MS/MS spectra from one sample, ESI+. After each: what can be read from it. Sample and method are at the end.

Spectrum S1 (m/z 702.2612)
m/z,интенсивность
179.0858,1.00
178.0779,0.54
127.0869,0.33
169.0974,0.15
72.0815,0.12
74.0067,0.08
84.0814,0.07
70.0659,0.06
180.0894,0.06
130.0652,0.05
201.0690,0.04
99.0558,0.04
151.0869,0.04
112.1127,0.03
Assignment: By mass alone: 127.0869 C6H11N2O+, 84.0814 C5H10N+, 72.0815 C4H10N+. Tentative formulas, best first: C34H37FN9O5S+, score 0.40. Observed at 6.2 min. Energy setting: 55.

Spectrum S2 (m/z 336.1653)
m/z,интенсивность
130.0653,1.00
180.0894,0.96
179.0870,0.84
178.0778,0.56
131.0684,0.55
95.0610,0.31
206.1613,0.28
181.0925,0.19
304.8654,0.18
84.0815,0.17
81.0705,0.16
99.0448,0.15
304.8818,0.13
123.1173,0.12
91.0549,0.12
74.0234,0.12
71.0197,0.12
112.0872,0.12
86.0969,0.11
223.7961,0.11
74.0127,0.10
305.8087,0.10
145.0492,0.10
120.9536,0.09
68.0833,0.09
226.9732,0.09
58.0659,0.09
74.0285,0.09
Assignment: By mass alone: 130.0653 C9H8N+, 123.1173 C9H15+, 112.0872 C5H10N3+, 99.0448 C5H7O2+, 95.0610 C5H7N2+, 91.0549 C7H7+, 86.0969 C5H12N+, 84.0815 C5H10N+, 81.0705 C6H9+. Often a marker: 130.0653 (indole methylene), 84.0815 (lysine or pipecolate immonium); isomers are possible. Observed at 6.2 min. Energy setting: 55.

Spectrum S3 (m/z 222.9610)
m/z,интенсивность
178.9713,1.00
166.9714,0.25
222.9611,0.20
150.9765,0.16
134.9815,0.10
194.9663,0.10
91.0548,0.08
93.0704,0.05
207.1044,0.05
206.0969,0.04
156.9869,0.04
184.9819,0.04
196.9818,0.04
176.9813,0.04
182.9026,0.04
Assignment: Likely inorganic or metal-containing ion. Observed at 6.2 min. Energy setting: 55.

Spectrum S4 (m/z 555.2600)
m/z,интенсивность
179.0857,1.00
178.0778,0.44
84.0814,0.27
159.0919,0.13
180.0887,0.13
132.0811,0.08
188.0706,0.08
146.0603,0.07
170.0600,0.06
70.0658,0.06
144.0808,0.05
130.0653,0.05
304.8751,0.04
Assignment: Ion formula probably C32H35N4O5+. Likely class: Fluorenes. Observed at 6.3 min. Energy setting: 55.
Fragment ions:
70.0658 C4H8N+
84.0814 C5H10N+
130.0653 C9H8N+
132.0811 C9H10N+
144.0808 C10H10N+
146.0603 C9H8NO+
159.0919 C10H11N2+
170.0600 C11H8NO+
178.0778 C14H10+•
179.0857 C14H11+
188.0706 C11H10NO2+

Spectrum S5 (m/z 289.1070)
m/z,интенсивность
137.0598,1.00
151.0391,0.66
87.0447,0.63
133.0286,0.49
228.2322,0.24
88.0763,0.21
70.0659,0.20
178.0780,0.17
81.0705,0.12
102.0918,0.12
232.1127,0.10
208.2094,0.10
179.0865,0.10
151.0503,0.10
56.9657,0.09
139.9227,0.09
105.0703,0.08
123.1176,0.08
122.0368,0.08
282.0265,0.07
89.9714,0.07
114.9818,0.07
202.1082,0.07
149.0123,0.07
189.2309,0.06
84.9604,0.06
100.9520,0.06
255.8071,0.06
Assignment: By mass alone: 123.1176 C9H15+, 105.0703 C8H9+, 102.0918 C5H12NO+, 88.0763 C4H10NO+, 87.0447 C4H7O2+, 81.0705 C6H9+, 70.0659 C4H8N+. Often a marker: 70.0659 (proline immonium); isomers are possible. Observed at 6.3 min. Energy setting: 55.

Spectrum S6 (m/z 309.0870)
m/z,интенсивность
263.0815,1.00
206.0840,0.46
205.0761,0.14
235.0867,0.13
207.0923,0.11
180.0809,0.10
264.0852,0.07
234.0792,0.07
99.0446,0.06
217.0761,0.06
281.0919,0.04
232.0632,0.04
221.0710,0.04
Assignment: Composition C17H13N2O4+; not identified further. Observed at 6.4 min. Energy setting: 55.

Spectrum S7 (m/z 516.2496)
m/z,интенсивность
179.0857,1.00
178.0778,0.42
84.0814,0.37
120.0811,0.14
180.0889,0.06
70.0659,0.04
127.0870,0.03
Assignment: [M+H]+ of C30H33N3O5; a weak lead is CNCCCC(NC(=O)C(Cc1ccccc1)NC(=O)OCC1c2ccccc2-c2ccccc21)C(=O)O or something close to it. Observed at 6.4 min. Energy setting: 55.
Fragment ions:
84.0814 C5H10N+
120.0811 C8H10N+
178.0778 C14H10+•
179.0857 C14H11+

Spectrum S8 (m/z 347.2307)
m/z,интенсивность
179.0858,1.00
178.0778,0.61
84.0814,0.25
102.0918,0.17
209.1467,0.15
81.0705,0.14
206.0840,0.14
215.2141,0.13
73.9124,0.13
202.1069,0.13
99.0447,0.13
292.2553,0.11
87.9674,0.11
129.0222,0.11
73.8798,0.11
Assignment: By mass alone: 102.0918 C5H12NO+, 99.0447 C5H7O2+, 84.0814 C5H10N+, 81.0705 C6H9+. Often a marker: 84.0814 (lysine or pipecolate immonium); isomers are possible. Observed at 6.4 min. Energy setting: 55.

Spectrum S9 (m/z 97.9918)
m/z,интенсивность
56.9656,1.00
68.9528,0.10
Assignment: Likely inorganic or metal-containing ion. The spectrum may be mixed. Observed at 6.4 min. Energy setting: 55.

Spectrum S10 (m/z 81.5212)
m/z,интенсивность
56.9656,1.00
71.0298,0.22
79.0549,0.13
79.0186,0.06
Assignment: Not annotated. Observed at 6.4 min. Energy setting: 55.

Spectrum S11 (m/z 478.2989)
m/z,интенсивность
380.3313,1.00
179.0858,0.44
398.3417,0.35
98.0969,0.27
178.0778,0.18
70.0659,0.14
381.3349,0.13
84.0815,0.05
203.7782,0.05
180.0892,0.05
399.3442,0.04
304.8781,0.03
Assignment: Ion formula probably C27H44NO4S+. Observed at 6.4 min. Energy setting: 55.

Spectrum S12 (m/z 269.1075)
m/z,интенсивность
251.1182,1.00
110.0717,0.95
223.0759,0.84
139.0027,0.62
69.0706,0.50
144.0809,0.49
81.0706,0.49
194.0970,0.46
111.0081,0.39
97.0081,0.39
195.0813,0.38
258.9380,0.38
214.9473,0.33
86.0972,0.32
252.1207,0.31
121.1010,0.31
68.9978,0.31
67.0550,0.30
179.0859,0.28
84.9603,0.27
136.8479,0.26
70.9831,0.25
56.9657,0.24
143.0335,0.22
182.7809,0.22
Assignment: By mass alone: 110.0717 C5H8N3+, 86.0972 C5H12N+, 81.0706 C6H9+, 69.0706 C5H9+. Often a marker: 110.0717 (histidine immonium), 86.0972 (leucine or isoleucine immonium); isomers are possible. Observed at 6.4 min. Energy setting: 55.

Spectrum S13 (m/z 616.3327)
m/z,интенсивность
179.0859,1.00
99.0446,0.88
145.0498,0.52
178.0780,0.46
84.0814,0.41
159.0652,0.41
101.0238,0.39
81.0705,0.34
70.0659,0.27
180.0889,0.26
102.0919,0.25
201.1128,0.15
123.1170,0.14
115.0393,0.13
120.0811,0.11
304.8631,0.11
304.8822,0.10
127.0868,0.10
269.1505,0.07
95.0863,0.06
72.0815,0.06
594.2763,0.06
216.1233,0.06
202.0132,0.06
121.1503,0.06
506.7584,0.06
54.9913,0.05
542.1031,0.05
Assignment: By mass alone: 127.0868 C6H11N2O+, 123.1170 C9H15+, 120.0811 C8H10N+, 115.0393 C5H7O3+, 102.0919 C5H12NO+, 101.0238 C4H5O3+, 99.0446 C5H7O2+, 95.0863 C7H11+, 84.0814 C5H10N+, 81.0705 C6H9+, 72.0815 C4H10N+, 70.0659 C4H8N+. Often a marker: 84.0814 (lysine or pipecolate immonium), 70.0659 (proline immonium); isomers are possible. Observed at 6.4 min. Energy setting: 55.

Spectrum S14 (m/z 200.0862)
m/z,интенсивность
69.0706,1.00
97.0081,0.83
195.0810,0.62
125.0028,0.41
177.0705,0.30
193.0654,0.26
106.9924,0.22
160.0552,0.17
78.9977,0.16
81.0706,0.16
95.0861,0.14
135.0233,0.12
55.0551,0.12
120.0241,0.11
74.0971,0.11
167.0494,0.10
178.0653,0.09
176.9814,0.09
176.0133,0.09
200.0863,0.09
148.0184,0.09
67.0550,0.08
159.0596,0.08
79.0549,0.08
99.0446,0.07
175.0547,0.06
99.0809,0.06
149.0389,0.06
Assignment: By mass alone: 99.0809 C6H11O+, 95.0861 C7H11+, 81.0706 C6H9+, 79.0549 C6H7+, 74.0971 C4H12N+, 69.0706 C5H9+, 67.0550 C5H7+. Observed at 6.4 min. Energy setting: 55.

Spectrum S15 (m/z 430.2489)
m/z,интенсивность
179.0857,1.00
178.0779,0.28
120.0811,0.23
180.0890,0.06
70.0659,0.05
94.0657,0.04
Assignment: By mass alone: 120.0811 C8H10N+. Often a marker: 120.0811 (phenylalanine immonium); isomers are possible. Observed at 6.5 min. Energy setting: 55.

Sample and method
Organism or sample type: Bacteroides fragilis
Acquired on: Thermo Q-Exactive HF
Run details: treatment: 13C-labelled inulin tracer; time: 24 h; method: Fmoc-derivatization-LC-HRMS; material: microbial cells; strain: ATCC 25285; sample source: Bacteroides fragilis cells
Study: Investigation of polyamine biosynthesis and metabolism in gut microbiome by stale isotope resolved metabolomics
